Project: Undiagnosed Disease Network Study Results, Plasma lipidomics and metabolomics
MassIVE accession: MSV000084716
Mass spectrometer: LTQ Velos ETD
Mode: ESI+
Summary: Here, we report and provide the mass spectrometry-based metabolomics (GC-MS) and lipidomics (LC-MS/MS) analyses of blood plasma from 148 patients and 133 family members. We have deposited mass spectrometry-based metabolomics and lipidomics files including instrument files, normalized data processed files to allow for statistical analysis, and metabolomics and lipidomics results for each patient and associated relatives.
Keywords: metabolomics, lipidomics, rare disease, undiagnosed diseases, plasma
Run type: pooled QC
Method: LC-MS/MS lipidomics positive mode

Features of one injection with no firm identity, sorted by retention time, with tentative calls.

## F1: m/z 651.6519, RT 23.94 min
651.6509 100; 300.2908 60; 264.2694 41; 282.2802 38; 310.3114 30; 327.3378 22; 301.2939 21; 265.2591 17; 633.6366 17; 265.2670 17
Reads as inorganic or metal-containing ion. A better scan would help confirm this. (p = 0.78)

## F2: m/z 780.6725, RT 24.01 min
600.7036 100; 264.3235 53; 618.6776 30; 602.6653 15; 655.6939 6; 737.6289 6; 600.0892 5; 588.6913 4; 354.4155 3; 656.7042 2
Ion formula C47H90NO7+; adduct and structure open. A better scan would help confirm this. Some main peaks are unassigned, so the spectrum may be mixed.

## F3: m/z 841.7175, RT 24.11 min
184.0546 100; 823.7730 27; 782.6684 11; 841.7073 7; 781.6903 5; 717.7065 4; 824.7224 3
Tentative composition C49H98N2O6P+. A better scan would help confirm this. Some main peaks are unassigned, so the spectrum may be mixed.

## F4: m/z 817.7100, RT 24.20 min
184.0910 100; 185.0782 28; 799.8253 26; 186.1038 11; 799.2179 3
Tentative composition C47H96N2O6P+. What was isolated is the M+2 isotope of that ion.

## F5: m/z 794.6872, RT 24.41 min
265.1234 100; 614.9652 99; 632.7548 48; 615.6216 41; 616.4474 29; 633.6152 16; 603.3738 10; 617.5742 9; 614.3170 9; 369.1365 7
Ion formula C48H92NO7+; adduct and structure open. A better scan would help confirm this. Some main peaks are unassigned, so the spectrum may be mixed.

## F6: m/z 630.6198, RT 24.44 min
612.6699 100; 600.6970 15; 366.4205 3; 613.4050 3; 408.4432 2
Tentative composition C42H80NO2+. Another ion of the same compound would help confirm this. Some main peaks are unassigned, so the spectrum may be mixed.

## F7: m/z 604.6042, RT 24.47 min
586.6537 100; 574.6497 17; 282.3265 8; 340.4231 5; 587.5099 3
Reads as inorganic or metal-containing ion. (p = 0.80)

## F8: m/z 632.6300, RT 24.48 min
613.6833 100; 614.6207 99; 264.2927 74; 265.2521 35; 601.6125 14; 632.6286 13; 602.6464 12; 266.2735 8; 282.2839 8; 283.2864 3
Reads as inorganic or metal-containing ion. A better scan would help confirm this. (p = 0.78)

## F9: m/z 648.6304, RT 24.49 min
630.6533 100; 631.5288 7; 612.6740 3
Tentative composition C42H82NO3+. Some main peaks are unassigned, so the spectrum may be mixed.

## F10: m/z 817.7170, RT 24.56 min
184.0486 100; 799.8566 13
Ion formula C47H98N2O6P+; adduct and structure open. A better scan would help confirm this.

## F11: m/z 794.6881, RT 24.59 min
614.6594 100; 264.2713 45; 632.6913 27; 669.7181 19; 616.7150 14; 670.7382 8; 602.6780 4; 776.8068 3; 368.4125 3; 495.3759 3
Probably HexCer 42:1;O2, C48H93NO8, as [M+H-H2O]+. A better scan would help confirm this. (p = 0.86).
Peak assignments: 614.6594 C43H84N+

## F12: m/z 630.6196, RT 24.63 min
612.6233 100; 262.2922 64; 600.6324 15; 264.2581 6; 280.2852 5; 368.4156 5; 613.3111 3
Tentative composition C42H80NO2+. A better scan would help confirm this. Some main peaks are unassigned, so the spectrum may be mixed.

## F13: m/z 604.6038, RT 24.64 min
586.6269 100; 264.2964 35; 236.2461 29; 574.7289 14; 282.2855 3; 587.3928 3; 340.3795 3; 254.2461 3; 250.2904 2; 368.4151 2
Tentative composition C40H78NO2+. Some main peaks are unassigned, so the spectrum may be mixed.

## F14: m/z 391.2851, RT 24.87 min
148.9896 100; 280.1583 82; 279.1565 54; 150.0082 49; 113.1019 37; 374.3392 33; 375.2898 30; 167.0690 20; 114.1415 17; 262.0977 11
Tentative composition C24H39O4+. Some main peaks are unassigned, so the spectrum may be mixed.

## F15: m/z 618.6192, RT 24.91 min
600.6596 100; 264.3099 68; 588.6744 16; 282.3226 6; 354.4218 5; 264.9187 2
Reads as inorganic or metal-containing ion. A better scan would help confirm this. (p = 0.78)

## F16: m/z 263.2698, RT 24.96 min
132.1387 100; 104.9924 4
Tentative composition C14H35N2O2+. (p = 0.74).
Peak assignments: 132.1387 C7H18NO+

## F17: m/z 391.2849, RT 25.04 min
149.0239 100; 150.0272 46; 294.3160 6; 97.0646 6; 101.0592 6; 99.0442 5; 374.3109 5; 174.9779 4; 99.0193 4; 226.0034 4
Tentatively Dioctyl Phthalate, CCCCCCCCOC(=O)c1ccccc1C(=O)OCCCCCCCC or a related isomer (C24H38O4, [M+H]+). Likely class: Benzene and substituted derivatives. (p = 0.58).
Peak assignments: 97.0646 C6H9O+ | 99.0442 C5H7O2+ | 101.0592 C5H9O2+ | 149.0239 C8H5O3+
Candidates for C24H38O4 [M+H]+, with the chance of each: Dioctyl Phthalate, CCCCCCCCOC(=O)c1ccccc1C(=O)OCCCCCCCC, p=0.08 | Diisooctyl phthalate, CC(C)CCCCCOC(=O)c1ccccc1C(=O)OCCCCCC(C)C, p=0.07 | Di-n-2-propylpentylphthalate, CCCC(CCC)COC(=O)c1ccccc1C(=O)OCC(CCC)CCC, p=0.06 | other, p=0.79

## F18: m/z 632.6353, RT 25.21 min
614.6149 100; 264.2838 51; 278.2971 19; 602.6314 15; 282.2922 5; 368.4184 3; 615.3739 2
Ion formula C42H82NO2+; adduct and structure open. A better scan would help confirm this. Some main peaks are unassigned, so the spectrum may be mixed.

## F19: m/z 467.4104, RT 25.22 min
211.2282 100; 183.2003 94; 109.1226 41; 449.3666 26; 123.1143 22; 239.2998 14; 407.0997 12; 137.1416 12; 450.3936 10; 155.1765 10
Tentative composition C29H55O4+. A better scan would help confirm this.

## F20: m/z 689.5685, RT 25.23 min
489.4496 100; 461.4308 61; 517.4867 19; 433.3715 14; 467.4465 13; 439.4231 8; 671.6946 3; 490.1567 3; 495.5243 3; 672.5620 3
Ion formula C41H78NaO6+; adduct and structure open. A better scan would help confirm this.

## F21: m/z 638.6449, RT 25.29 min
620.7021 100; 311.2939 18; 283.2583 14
Ion formula C41H84NO3+; adduct and structure open. A better scan would help confirm this. Some main peaks are unassigned, so the spectrum may be mixed.

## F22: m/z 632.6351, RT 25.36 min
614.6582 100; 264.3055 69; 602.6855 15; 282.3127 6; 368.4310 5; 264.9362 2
Tentative composition C42H82NO2+. A better scan would help confirm this. Some main peaks are unassigned, so the spectrum may be mixed.

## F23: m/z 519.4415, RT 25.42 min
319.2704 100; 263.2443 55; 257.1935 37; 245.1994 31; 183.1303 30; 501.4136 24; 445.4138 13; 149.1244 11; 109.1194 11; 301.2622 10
Ion formula C33H59O4+; adduct and structure open. A better scan would help confirm this.

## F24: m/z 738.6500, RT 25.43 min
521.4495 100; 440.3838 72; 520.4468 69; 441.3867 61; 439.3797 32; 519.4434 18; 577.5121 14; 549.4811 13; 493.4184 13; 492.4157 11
Formula: undetermined. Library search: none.

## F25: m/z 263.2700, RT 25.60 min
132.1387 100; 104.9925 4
Tentative composition C14H35N2O2+. (p = 0.74).
Peak assignments: 132.1387 C7H18NO+

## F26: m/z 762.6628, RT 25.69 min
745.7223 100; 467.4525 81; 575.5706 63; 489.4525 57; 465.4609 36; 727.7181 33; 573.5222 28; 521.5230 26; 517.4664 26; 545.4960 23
Ion formula C47H88NO6+; adduct and structure open. A better scan would help confirm this.

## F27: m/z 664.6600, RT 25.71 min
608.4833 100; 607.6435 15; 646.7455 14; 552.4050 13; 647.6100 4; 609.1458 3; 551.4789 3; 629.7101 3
Ion formula C43H86NO3+; adduct and structure open. A better scan would help confirm this. Some main peaks are unassigned, so the spectrum may be mixed.

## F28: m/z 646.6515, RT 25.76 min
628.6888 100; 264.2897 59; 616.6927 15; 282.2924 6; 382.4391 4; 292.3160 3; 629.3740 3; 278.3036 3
Ion formula C43H84NO2+; adduct and structure open. A better scan would help confirm this. Some main peaks are unassigned, so the spectrum may be mixed.

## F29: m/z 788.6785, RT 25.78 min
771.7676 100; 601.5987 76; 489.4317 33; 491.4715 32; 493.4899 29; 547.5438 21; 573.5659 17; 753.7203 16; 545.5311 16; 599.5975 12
Tentative composition C49H90NO6+.

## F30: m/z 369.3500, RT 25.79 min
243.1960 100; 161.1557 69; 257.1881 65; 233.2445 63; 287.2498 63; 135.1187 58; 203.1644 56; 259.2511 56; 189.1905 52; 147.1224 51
Tentative composition C27H45+. A better scan would help confirm this. Some main peaks are unassigned, so the spectrum may be mixed.

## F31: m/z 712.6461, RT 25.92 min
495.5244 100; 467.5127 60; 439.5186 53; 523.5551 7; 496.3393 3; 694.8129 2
Tentative composition C43H86NO6+. A better scan would help confirm this.

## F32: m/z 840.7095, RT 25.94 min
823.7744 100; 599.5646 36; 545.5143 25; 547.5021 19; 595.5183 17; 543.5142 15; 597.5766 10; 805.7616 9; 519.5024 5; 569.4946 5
Ion formula C53H94NO6+; adduct and structure open. A better scan would help confirm this. Some main peaks are unassigned, so the spectrum may be mixed.

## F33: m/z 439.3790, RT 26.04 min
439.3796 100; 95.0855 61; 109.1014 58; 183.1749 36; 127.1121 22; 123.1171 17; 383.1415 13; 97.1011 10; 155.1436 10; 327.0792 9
Tentative composition C27H51O4+. Likely class: Glycerolipids. (p = 0.80).
Peak assignments: 95.0855 C7H11+ | 97.1011 C7H13+ | 109.1014 C8H13+ | 123.1171 C9H15+ | 127.1121 C8H15O+ | 155.1436 C10H19O+ | 183.1749 C12H23O+ | 439.3796 C27H51O4+ precursor

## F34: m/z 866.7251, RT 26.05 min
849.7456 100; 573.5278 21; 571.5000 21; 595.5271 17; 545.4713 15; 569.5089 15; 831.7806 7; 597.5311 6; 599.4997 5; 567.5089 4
Tentative composition C55H96NO6+. Some main peaks are unassigned, so the spectrum may be mixed.
